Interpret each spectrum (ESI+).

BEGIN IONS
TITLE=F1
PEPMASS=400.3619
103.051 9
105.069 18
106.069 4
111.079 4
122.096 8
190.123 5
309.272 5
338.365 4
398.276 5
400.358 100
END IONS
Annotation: Best ion formula, uncertain: C27H46NO+. This scan alone may not settle the call. RT = 693 s.
Annotated peaks: m/z 105.069 C8H9+ | m/z 111.079 C7H11O+ | m/z 122.096 C8H12N+ | m/z 190.123 C12H16NO+ | m/z 400.358 precursor

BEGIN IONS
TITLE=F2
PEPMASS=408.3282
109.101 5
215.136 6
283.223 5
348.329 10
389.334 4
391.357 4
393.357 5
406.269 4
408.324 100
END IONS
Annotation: Best ion formula, uncertain: C26H43NNaO+. This ion alone may not settle the call. RT = 660 s

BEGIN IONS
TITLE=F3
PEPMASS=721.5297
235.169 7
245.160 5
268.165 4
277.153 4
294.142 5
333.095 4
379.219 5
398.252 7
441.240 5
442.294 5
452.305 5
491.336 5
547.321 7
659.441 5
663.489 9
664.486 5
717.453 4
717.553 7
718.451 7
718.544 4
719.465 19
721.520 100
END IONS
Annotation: Best ion formula, uncertain: C40H74NaO9+. This ion alone may not settle the call. RT = 703 s

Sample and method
Species: Cyanobacteria
Instrument: maXis
Preparation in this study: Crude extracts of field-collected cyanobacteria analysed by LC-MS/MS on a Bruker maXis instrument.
Method: maXis LC-MS/MS
Material: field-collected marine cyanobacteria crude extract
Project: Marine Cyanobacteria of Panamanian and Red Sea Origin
